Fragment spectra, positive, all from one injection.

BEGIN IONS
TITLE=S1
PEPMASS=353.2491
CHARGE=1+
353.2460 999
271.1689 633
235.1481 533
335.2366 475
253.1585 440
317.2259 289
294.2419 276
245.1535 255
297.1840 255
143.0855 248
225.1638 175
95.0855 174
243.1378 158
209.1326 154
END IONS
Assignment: Tentative composition C24H33O2+. Estimated probability 0.80. It comes off at 4.0 min.
Peaks: 353.2460 = C24H33O2+ precursor; 335.2366 = C24H31O+ loss of H2O; 317.2259 = C24H29+ loss of 2 H2O; 297.1840 = C20H25O2+ loss of C4H8; 271.1689 = C18H23O2+ loss of C6H10; 253.1585 = C18H21O+ loss of C6H12O; 245.1535 = C16H21O2+ loss of C8H12; 243.1378 = C16H19O2+ loss of C8H14; 235.1481 = C18H19+ loss of C6H14O2; 225.1638 = C17H21+ loss of C7H12O2; 209.1326 = C16H17+ loss of C8H16O2; 143.0855 = C11H11+; 95.0855 = C7H11+

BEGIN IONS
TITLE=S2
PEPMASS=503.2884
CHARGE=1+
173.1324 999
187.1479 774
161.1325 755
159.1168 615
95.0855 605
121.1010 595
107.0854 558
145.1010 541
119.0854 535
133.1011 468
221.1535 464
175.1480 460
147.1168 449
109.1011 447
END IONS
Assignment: By mass alone: 173.1324 C13H17+, 161.1325 C12H17+, 159.1168 C12H15+, 147.1168 C11H15+, 145.1010 C11H13+, 119.0854 C9H11+, 109.1011 C8H13+, 107.0854 C8H11+, 95.0855 C7H11+. Formula: undetermined. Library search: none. It comes off at 4.2 min.

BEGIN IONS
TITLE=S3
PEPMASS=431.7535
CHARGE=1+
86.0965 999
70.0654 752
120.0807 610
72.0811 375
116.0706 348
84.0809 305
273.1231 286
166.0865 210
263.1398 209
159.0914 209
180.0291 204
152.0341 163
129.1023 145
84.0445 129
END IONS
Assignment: By mass alone: 159.0914 C10H11N2+, 129.1023 C6H13N2O+, 120.0807 C8H10N+, 116.0706 C5H10NO2+, 86.0965 C5H12N+, 84.0809 C5H10N+, 84.0445 C4H6NO+, 72.0811 C4H10N+, 70.0654 C4H8N+. Formula: undetermined. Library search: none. It comes off at 2.6 min.

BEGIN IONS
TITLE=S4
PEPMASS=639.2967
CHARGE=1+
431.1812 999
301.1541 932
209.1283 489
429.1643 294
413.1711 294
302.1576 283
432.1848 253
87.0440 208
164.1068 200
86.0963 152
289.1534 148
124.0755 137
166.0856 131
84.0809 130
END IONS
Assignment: By mass alone: 87.0440 C4H7O2+, 86.0963 C5H12N+, 84.0809 C5H10N+. Formula: undetermined. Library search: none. It comes off at 4.0 min.

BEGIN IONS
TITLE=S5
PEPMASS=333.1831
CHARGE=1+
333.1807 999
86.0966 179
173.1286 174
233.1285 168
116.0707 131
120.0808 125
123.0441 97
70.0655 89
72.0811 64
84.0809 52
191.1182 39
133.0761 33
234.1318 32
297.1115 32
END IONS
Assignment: By mass alone: 133.0761 C8H9N2+, 123.0441 C7H7O2+, 120.0808 C8H10N+, 116.0707 C5H10NO2+, 86.0966 C5H12N+, 84.0809 C5H10N+, 72.0811 C4H10N+, 70.0655 C4H8N+. Tentative formulas, best first: C15H29N2O4S+ 0.12. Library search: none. It comes off at 2.1 min.

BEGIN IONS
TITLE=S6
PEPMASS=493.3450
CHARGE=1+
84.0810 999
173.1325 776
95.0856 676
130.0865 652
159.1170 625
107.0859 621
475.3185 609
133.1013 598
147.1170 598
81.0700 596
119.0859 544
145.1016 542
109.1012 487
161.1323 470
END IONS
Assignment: By mass alone: 173.1325 C13H17+, 161.1323 C12H17+, 159.1170 C12H15+, 147.1170 C11H15+, 145.1016 C11H13+, 130.0865 C6H12NO2+, 119.0859 C9H11+, 109.1012 C8H13+, 107.0859 C8H11+, 95.0856 C7H11+, 84.0810 C5H10N+, 81.0700 C6H9+. Tentative formulas, best first: C28H49N2O3S+ 0.28. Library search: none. It comes off at 3.5 min.

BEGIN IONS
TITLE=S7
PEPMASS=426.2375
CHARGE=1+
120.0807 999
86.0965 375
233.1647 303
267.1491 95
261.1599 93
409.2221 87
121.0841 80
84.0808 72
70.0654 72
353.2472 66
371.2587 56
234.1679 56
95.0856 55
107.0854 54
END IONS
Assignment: [M+H]+ of C24H31N3O4; a weak lead is Leu-Phe-Phe, CC(C)CC(N)C(=O)NC(Cc1ccccc1)C(=O)NC(Cc1ccccc1)C(=O)O or something close to it. Estimated probability 0.52. It comes off at 3.1 min.
Peaks: 267.1491 = C17H19N2O+ loss of C7H13NO3; 261.1599 = C15H21N2O2+ loss of C9H11NO2; 233.1647 = C14H21N2O+ loss of C10H11NO3; 120.0807 = C8H10N+; 107.0854 = C8H11+; 95.0856 = C7H11+; 86.0965 = C5H12N+; 84.0808 = C5H10N+; 70.0654 = C4H8N+
Ranked candidates for C24H31N3O4 [M+H]+: Phe-Leu-Phe, CC(C)CC(NC(=O)C(N)Cc1ccccc1)C(=O)NC(Cc1ccccc1)C(=O)O (0.25); Leu-Phe-Phe, CC(C)CC(N)C(=O)NC(Cc1ccccc1)C(=O)NC(Cc1ccccc1)C(=O)O (0.14); Phe-Phe-Leu, CC(C)CC(NC(=O)C(Cc1ccccc1)NC(=O)C(N)Cc1ccccc1)C(=O)O (0.04); Phe-Ile-Phe, CCC(C)C(NC(=O)C(N)Cc1ccccc1)C(=O)NC(Cc1ccccc1)C(=O)O (0.03); none of these (0.54)

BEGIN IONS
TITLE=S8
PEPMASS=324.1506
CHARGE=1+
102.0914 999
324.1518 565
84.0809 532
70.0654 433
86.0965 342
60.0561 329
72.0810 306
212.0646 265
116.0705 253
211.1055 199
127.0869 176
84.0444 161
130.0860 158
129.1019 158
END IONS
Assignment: By mass alone: 127.0869 C6H11N2O+, 116.0705 C5H10NO2+, 102.0914 C5H12NO+, 86.0965 C5H12N+, 84.0809 C5H10N+, 84.0444 C4H6NO+, 72.0810 C4H10N+, 70.0654 C4H8N+. Tentative formulas, best first: C10H22N5O7+ 0.12. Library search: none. It comes off at 0.7 min.

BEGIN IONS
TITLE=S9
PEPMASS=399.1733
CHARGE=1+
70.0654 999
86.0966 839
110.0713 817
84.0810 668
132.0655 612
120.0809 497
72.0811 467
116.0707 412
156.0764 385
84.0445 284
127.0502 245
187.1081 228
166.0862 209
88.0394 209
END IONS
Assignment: By mass alone: 156.0764 C6H10N3O2+, 132.0655 C5H10NO3+, 127.0502 C5H7N2O2+, 120.0809 C8H10N+, 116.0707 C5H10NO2+, 88.0394 C3H6NO2+, 86.0966 C5H12N+, 84.0810 C5H10N+, 84.0445 C4H6NO+, 72.0811 C4H10N+, 70.0654 C4H8N+. Formula: undetermined. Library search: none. It comes off at 1.4 min.

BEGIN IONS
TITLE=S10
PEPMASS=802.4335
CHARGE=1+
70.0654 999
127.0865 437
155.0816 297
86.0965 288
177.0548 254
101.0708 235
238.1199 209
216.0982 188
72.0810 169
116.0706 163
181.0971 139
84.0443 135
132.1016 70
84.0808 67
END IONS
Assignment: By mass alone: 155.0816 C7H11N2O2+, 116.0706 C5H10NO2+, 101.0708 C4H9N2O+, 86.0965 C5H12N+, 84.0808 C5H10N+, 84.0443 C4H6NO+, 72.0810 C4H10N+, 70.0654 C4H8N+. Formula: undetermined. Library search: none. It comes off at 2.1 min.

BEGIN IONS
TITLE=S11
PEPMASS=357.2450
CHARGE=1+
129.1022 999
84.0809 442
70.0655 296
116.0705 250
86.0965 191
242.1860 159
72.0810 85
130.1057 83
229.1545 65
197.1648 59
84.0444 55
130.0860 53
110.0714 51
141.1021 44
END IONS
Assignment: By mass alone: 116.0705 C5H10NO2+, 86.0965 C5H12N+, 84.0809 C5H10N+, 84.0444 C4H6NO+, 72.0810 C4H10N+, 70.0655 C4H8N+. Formula: undetermined. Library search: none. It comes off at 0.7 min.

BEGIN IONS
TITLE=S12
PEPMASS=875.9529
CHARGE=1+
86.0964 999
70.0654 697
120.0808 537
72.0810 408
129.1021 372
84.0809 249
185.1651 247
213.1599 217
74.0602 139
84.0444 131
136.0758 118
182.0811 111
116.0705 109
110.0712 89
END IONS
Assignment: By mass alone: 136.0758 C8H10NO+, 120.0808 C8H10N+, 116.0705 C5H10NO2+, 86.0964 C5H12N+, 84.0809 C5H10N+, 84.0444 C4H6NO+, 74.0602 C3H8NO+, 72.0810 C4H10N+, 70.0654 C4H8N+. Formula: undetermined. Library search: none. It comes off at 2.8 min.

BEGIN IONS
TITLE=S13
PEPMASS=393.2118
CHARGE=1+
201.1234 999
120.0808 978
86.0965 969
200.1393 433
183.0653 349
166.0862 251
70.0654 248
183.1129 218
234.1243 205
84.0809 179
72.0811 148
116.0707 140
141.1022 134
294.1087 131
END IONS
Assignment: [M+H]+ of C19H28N4O5; a weak lead is Asn-Ile-Phe, CCC(C)C(NC(=O)C(N)CC(N)=O)C(=O)NC(Cc1ccccc1)C(=O)O or something close to it. Estimated probability 0.51. It comes off at 2.5 min.
Peaks: 294.1087 = C13H16N3O5+ loss of C6H13N; 234.1243 = C12H16N3O2+ loss of C7H13NO3; 201.1234 = C9H17N2O3+ loss of C10H12N2O2; 200.1393 = C9H18N3O2+ loss of C10H11NO3; 183.1129 = C9H15N2O2+; 183.0653 = C9H11O4+; 166.0862 = C9H12NO2+; 141.1022 = C7H13N2O+; 120.0808 = C8H10N+; 116.0707 = C5H10NO2+; 86.0965 = C5H12N+; 84.0809 = C5H10N+; 72.0811 = C4H10N+; 70.0654 = C4H8N+

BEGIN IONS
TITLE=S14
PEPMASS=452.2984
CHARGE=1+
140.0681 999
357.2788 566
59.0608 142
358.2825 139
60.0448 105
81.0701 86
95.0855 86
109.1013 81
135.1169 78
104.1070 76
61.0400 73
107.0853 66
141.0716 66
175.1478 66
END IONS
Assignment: By mass alone: 135.1169 C10H15+, 109.1013 C8H13+, 107.0853 C8H11+, 104.1070 C5H14NO+, 95.0855 C7H11+, 81.0701 C6H9+, 60.0448 C2H6NO+, 59.0608 C2H7N2+. Formula: undetermined. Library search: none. It comes off at 4.9 min.

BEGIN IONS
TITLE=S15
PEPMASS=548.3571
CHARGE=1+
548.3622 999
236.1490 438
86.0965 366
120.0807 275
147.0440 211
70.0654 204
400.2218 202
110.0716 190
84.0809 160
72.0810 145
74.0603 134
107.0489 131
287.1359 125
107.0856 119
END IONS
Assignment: By mass alone: 120.0807 C8H10N+, 107.0856 C8H11+, 86.0965 C5H12N+, 84.0809 C5H10N+, 74.0603 C3H8NO+, 72.0810 C4H10N+, 70.0654 C4H8N+. Formula: undetermined. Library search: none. It comes off at 3.3 min.

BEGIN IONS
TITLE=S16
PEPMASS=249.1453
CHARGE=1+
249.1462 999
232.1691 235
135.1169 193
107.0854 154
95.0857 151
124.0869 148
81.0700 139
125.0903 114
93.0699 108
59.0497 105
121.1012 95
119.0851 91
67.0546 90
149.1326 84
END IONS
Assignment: Ion C13H22NaO3+, likely [M+Na]+ of C13H22O3; structure open. Another ion of the same compound would help confirm this. Estimated probability 0.72. It comes off at 4.1 min.
Peaks: 249.1462 = C13H22NaO3+ precursor; 149.1326 = C11H17+ loss of C2H5NaO3; 135.1169 = C10H15+ loss of C3H7NaO3; 119.0851 = C9H11+ loss of C4H11NaO3; 107.0854 = C8H11+ loss of C5H11NaO3; 95.0857 = C7H11+ loss of C6H11NaO3; 93.0699 = C7H9+ loss of C6H13NaO3; 81.0700 = C6H9+ loss of C7H13NaO3; 67.0546 = C5H7+ loss of C8H15NaO3; 59.0497 = C3H7O+ loss of C10H15NaO2

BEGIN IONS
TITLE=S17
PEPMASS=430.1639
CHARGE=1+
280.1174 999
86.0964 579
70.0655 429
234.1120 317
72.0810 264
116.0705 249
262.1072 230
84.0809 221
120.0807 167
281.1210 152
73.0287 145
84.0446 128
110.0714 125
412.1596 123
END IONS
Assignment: By mass alone: 120.0807 C8H10N+, 116.0705 C5H10NO2+, 86.0964 C5H12N+, 84.0809 C5H10N+, 84.0446 C4H6NO+, 73.0287 C3H5O2+, 72.0810 C4H10N+, 70.0655 C4H8N+. Tentative formulas, best first: C18H28N3O7S+ 0.19. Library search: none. It comes off at 0.8 min.

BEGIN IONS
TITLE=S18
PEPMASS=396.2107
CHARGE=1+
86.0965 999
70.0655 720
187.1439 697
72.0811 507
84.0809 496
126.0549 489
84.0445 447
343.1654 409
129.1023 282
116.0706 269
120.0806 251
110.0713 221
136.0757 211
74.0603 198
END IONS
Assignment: Ion C19H30N3O6+, likely [M+H]+ of C19H29N3O6; structure open. Estimated probability 0.94. It comes off at 1.7 min.
Peaks: 343.1654 = C19H23N2O4+ loss of 2 H2O + NH3; 187.1439 = C9H19N2O2+; 136.0757 = C8H10NO+; 129.1023 = C6H13N2O+; 126.0549 = C6H8NO2+; 120.0806 = C8H10N+; 116.0706 = C5H10NO2+; 110.0713 = C5H8N3+; 86.0965 = C5H12N+; 84.0809 = C5H10N+; 84.0445 = C4H6NO+; 74.0603 = C3H8NO+; 72.0811 = C4H10N+; 70.0655 = C4H8N+
Ranked candidates for C19H29N3O6 [M+H]+: Leu-Thr-Tyr, CC(C)CC(N)C(=O)NC(C(=O)NC(Cc1ccc(O)cc1)C(=O)O)C(C)O (0.08); Thr-Leu-Tyr, CC(C)CC(NC(=O)C(N)C(C)O)C(=O)NC(Cc1ccc(O)cc1)C(=O)O (0.03); none of these (0.89)

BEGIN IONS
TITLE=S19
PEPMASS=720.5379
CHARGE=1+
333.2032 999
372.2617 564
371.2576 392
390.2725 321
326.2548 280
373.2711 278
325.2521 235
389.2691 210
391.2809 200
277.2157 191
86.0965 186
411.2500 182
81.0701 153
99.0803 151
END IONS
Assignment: By mass alone: 86.0965 C5H12N+, 81.0701 C6H9+. Formula: undetermined. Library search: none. It comes off at 4.8 min.

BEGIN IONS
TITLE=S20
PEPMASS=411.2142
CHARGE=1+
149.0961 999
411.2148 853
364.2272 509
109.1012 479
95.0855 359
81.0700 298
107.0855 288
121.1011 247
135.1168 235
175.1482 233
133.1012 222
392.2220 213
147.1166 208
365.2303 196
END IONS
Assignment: Ion C23H32NaO5+, likely [M+Na]+ of C23H32O5; structure open. Estimated probability 0.84. It comes off at 5.1 min.
Peaks: 411.2148 = C23H32NaO5+ precursor; 175.1482 = C13H19+; 149.0961 = C10H13O+; 147.1166 = C11H15+; 135.1168 = C10H15+; 109.1012 = C8H13+; 107.0855 = C8H11+; 95.0855 = C7H11+; 81.0700 = C6H9+

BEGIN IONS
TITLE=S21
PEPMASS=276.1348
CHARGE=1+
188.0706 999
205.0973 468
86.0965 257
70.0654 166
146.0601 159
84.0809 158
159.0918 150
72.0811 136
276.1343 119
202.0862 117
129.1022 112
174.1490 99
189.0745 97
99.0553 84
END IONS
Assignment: Likely Alanyl-tryptophan, CC(N)C(=O)NC(Cc1c[nH]c2ccccc12)C(=O)O or a close isomer (C14H17N3O3, [M+H]+). Likely class: Carboxylic acids and derivatives. Estimated probability 0.71. It comes off at 1.6 min.
Peaks: 276.1343 = C14H18N3O3+ precursor; 205.0973 = C11H13N2O2+ loss of C3H5NO; 202.0862 = C12H12NO2+ loss of C2H6N2O; 188.0706 = C11H10NO2+ loss of C3H8N2O; 159.0918 = C10H11N2+ loss of C4H7NO3; 146.0601 = C9H8NO+ loss of C5H10N2O2; 129.1022 = C6H13N2O+ loss of C8H5NO2; 99.0553 = C4H7N2O+ loss of C10H11NO2; 86.0965 = C5H12N+ loss of C9H6N2O3; 84.0809 = C5H10N+ loss of C9H8N2O3; 72.0811 = C4H10N+; 70.0654 = C4H8N+
Ranked candidates for C14H17N3O3 [M+H]+: Alanyl-tryptophan, CC(N)C(=O)NC(Cc1c[nH]c2ccccc12)C(=O)O (0.71); none of these (0.29)

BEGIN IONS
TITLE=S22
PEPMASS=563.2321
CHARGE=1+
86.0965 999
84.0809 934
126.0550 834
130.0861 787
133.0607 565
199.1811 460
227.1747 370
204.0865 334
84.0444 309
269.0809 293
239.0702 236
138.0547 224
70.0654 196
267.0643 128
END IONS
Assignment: By mass alone: 126.0550 C6H8NO2+, 86.0965 C5H12N+, 84.0809 C5H10N+, 84.0444 C4H6NO+, 70.0654 C4H8N+. Formula: undetermined. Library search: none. It comes off at 1.1 min.

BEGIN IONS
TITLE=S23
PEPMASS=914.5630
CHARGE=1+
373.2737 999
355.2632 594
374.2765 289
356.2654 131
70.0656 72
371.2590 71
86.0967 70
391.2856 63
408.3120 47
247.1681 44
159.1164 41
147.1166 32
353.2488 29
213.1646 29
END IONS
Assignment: By mass alone: 86.0967 C5H12N+, 70.0656 C4H8N+. Formula: undetermined. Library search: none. It comes off at 3.8 min.

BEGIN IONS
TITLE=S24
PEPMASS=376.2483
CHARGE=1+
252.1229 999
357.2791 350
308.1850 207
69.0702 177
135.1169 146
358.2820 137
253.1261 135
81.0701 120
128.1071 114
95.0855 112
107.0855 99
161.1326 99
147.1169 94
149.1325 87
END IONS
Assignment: Neutral losses: C5H8 to 308.1850. By mass alone: 161.1326 C12H17+, 149.1325 C11H17+, 147.1169 C11H15+, 135.1169 C10H15+, 128.1071 C7H14NO+, 107.0855 C8H11+, 95.0855 C7H11+, 81.0701 C6H9+, 69.0702 C5H9+. Formula: undetermined. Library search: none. It comes off at 4.9 min.

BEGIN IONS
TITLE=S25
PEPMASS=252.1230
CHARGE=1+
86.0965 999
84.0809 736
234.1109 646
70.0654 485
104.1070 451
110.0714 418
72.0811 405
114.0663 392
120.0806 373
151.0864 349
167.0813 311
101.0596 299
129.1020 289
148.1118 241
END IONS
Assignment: Tentative composition C13H18NO4+. Estimated probability 0.80. It comes off at 0.7 min.
Peaks: 148.1118 = C10H14N+ loss of C3H4O4; 120.0806 = C8H10N+ loss of C5H8O4; 104.1070 = C5H14NO+ loss of C8H4O3; 101.0596 = C5H9O2+ loss of C8H9NO2; 86.0965 = C5H12N+ loss of C8H6O4; 84.0809 = C5H10N+ loss of C8H8O4; 72.0811 = C4H10N+ loss of C9H8O4; 70.0654 = C4H8N+ loss of C9H10O4

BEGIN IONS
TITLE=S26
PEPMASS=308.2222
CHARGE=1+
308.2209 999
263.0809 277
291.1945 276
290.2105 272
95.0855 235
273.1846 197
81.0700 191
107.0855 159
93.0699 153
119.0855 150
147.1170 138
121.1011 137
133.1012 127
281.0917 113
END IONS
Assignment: Composition C18H30NO3+; not identified further. Estimated probability 0.99. It comes off at 3.4 min.
Peaks: 308.2209 = C18H30NO3+ precursor; 291.1945 = C18H27O3+ loss of NH3; 290.2105 = C18H28NO2+ loss of H2O; 273.1846 = C18H25O2+ loss of H2O + NH3; 147.1170 = C11H15+ loss of C7H15NO3; 119.0855 = C9H11+ loss of C9H19NO3; 107.0855 = C8H11+; 95.0855 = C7H11+; 93.0699 = C7H9+; 81.0700 = C6H9+

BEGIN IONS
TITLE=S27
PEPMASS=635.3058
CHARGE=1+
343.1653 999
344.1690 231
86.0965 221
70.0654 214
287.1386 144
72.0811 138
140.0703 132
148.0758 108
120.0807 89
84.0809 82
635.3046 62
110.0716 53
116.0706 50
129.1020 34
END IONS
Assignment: Tentative composition C34H43N4O8+. A better scan would help confirm this. Estimated probability 0.69. It comes off at 2.9 min.
Peaks: 635.3046 = C34H43N4O8+ precursor; 343.1653 = C19H23N2O4+; 287.1386 = C16H19N2O3+; 148.0758 = C9H10NO+; 140.0703 = C7H10NO2+; 120.0807 = C8H10N+; 116.0706 = C5H10NO2+; 110.0716 = C5H8N3+; 86.0965 = C5H12N+; 84.0809 = C5H10N+; 72.0811 = C4H10N+; 70.0654 = C4H8N+

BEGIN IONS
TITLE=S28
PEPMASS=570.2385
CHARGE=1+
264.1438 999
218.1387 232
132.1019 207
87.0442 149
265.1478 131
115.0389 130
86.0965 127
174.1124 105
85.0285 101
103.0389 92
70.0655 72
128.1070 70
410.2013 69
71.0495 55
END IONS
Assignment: Ion C23H40NO15+, likely [M+H]+ of C23H39NO15; structure open. Estimated probability 0.85. It comes off at 1.7 min.
Peaks: 410.2013 = C17H32NO10+ loss of C6H8O5; 264.1438 = C11H22NO6+; 218.1387 = C10H20NO4+; 174.1124 = C8H16NO3+; 132.1019 = C6H14NO2+; 128.1070 = C7H14NO+; 115.0389 = C5H7O3+; 103.0389 = C4H7O3+; 87.0442 = C4H7O2+; 86.0965 = C5H12N+; 85.0285 = C4H5O2+; 71.0495 = C4H7O+; 70.0655 = C4H8N+

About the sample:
Source: Mus musculus
MS platform: Q Exactive
Preparation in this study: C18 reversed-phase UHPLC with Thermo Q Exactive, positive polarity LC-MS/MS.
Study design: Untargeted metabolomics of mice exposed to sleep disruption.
Treatment: sleep disruption (group not specified)
Method: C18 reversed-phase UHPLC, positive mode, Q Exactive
Strain: C57BL/6N
Title: ONR MouseStudy
MassIVE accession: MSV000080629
